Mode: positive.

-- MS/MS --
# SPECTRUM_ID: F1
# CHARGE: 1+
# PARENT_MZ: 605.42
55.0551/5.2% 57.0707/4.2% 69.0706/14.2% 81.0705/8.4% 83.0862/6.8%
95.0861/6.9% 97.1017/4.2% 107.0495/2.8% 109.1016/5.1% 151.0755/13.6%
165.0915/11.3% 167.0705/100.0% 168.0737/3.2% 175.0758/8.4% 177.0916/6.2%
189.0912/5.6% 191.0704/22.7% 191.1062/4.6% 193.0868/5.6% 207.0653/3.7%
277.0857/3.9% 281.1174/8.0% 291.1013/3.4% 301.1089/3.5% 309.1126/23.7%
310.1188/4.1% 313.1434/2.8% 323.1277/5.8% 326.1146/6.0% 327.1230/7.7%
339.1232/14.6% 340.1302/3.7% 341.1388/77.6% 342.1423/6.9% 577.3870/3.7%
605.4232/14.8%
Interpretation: Low-mass fragments fit 165.0915 C10H13O2+, 109.1016 C8H13+, 95.0861 C7H11+, 83.0862 C6H11+, 81.0705 C6H9+. No formula scored well. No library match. It comes off at 8.1 min.

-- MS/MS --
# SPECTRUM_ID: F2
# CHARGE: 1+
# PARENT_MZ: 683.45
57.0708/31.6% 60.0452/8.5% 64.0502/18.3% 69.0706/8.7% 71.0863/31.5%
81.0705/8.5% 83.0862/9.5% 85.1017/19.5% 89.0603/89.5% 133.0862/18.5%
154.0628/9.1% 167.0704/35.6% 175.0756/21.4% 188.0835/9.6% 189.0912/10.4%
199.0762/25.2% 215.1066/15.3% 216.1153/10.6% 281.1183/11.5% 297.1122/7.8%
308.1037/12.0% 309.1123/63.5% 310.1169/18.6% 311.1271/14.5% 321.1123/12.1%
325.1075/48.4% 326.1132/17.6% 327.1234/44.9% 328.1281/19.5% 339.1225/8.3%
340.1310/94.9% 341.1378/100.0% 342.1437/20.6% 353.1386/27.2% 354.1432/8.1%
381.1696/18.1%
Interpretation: Low-mass fragments fit 89.0603 C4H9O2+, 85.1017 C6H13+, 83.0862 C6H11+, 81.0705 C6H9+, 69.0706 C5H9+. Commonly read as 89.0603 (polyethylene glycol unit), though other structures fit. No formula scored well. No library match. It comes off at 8.1 min.

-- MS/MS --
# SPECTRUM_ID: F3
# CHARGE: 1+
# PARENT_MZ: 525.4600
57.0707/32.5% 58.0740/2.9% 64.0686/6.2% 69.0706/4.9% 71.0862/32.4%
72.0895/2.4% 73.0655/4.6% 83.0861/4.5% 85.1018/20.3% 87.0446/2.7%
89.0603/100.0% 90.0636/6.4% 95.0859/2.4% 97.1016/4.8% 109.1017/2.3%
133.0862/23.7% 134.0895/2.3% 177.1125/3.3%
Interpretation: Low-mass fragments fit 89.0603 C4H9O2+, 85.1018 C6H13+, 71.0862 C5H11+. Commonly read as 89.0603 (polyethylene glycol unit), though other structures fit. No formula scored well. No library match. It comes off at 8.2 min.

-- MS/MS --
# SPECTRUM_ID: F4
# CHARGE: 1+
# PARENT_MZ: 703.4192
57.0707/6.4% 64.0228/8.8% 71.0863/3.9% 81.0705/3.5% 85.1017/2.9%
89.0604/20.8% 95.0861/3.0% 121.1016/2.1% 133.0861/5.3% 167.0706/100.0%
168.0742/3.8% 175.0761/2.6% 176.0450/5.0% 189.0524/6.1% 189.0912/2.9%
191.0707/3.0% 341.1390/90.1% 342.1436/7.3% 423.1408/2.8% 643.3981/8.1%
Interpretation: Low-mass fragments fit 89.0604 C4H9O2+. Commonly read as 89.0604 (polyethylene glycol unit), though other structures fit. No formula scored well. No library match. It comes off at 8.2 min.

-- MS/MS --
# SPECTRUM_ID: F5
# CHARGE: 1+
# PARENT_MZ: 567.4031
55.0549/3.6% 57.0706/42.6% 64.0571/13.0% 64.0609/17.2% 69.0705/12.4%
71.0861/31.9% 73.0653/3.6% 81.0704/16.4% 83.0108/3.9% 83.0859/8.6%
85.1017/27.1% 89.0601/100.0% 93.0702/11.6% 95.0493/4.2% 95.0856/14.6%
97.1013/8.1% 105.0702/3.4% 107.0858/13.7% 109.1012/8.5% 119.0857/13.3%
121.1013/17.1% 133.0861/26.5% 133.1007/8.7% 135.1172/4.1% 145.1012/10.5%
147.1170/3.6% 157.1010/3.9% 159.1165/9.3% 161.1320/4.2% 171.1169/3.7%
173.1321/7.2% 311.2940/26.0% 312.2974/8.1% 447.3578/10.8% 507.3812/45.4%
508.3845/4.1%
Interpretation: Low-mass fragments fit 145.1012 C11H13+, 119.0857 C9H11+, 109.1012 C8H13+, 107.0858 C8H11+, 97.1013 C7H13+, 95.0856 C7H11+, 93.0702 C7H9+, 89.0601 C4H9O2+, 85.1017 C6H13+, 83.0859 C6H11+, 81.0704 C6H9+, 71.0861 C5H11+, 69.0705 C5H9+. Commonly read as 89.0601 (polyethylene glycol unit), though other structures fit. No formula scored well. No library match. It comes off at 8.2 min.

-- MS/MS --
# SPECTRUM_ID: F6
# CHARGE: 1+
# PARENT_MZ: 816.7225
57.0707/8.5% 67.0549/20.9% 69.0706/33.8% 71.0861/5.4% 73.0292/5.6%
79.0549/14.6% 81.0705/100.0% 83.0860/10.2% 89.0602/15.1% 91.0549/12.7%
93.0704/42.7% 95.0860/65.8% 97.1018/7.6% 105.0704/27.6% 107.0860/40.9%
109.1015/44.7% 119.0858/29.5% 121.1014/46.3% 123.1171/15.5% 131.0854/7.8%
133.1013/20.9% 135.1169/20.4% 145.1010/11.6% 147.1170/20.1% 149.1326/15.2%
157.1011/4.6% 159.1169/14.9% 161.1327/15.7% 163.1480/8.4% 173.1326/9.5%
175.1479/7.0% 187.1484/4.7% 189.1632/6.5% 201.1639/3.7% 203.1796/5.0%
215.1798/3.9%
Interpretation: Low-mass fragments fit 173.1326 C13H17+, 163.1480 C12H19+, 161.1327 C12H17+, 159.1169 C12H15+, 149.1326 C11H17+, 145.1010 C11H13+, 131.0854 C10H11+, 119.0858 C9H11+, 109.1015 C8H13+, 107.0860 C8H11+, 105.0704 C8H9+, 97.1018 C7H13+, 95.0860 C7H11+, 93.0704 C7H9+, 91.0549 C7H7+, 89.0602 C4H9O2+, 83.0860 C6H11+, 81.0705 C6H9+, 79.0549 C6H7+, 71.0861 C5H11+, 69.0706 C5H9+, 67.0549 C5H7+. Commonly read as 89.0602 (polyethylene glycol unit), though other structures fit. No formula scored well. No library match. It comes off at 8.3 min.

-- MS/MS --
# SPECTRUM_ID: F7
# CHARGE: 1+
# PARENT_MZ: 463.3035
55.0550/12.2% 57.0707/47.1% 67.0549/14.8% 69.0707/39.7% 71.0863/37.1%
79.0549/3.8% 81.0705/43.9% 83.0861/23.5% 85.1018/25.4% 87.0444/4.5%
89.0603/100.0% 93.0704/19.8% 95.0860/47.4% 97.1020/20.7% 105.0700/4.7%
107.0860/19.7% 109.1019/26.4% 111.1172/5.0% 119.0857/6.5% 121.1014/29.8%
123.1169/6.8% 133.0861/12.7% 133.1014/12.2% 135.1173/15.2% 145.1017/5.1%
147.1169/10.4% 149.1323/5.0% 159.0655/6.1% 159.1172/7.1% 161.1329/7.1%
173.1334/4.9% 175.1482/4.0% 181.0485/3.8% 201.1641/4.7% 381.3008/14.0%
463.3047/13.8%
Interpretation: Low-mass fragments fit 161.1329 C12H17+, 159.1172 C12H15+, 159.0655 C7H11O4+, 149.1323 C11H17+, 145.1017 C11H13+, 119.0857 C9H11+, 111.1172 C8H15+, 109.1019 C8H13+, 107.0860 C8H11+, 95.0860 C7H11+, 93.0704 C7H9+, 89.0603 C4H9O2+, 85.1018 C6H13+, 83.0861 C6H11+, 81.0705 C6H9+, 67.0549 C5H7+. Commonly read as 89.0603 (polyethylene glycol unit), though other structures fit. No formula scored well. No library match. It comes off at 8.3 min.

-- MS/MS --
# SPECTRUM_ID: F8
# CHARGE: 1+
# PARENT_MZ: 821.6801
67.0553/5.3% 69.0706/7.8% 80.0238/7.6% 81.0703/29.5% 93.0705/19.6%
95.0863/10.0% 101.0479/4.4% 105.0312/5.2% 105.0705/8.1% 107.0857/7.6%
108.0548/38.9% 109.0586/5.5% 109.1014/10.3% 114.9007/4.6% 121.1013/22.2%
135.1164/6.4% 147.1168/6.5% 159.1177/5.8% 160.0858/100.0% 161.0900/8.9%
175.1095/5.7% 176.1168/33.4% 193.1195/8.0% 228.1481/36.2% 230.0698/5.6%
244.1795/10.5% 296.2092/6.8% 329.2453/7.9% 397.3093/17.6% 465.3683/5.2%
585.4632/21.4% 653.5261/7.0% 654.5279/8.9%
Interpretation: Low-mass fragments fit 159.1177 C12H15+, 109.1014 C8H13+, 107.0857 C8H11+, 105.0705 C8H9+, 95.0863 C7H11+, 93.0705 C7H9+, 81.0703 C6H9+, 69.0706 C5H9+. No formula scored well. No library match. It comes off at 8.4 min.

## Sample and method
Organism: Euphorbiaceae
Instrument: Q-Exactive Plus
Preparation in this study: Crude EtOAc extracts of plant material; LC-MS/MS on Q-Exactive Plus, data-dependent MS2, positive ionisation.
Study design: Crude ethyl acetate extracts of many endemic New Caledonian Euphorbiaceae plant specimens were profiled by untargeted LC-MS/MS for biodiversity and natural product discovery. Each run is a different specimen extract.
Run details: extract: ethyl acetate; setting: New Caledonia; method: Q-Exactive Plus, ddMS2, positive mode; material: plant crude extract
Project: New Caledonian Euphorbiaceae part2
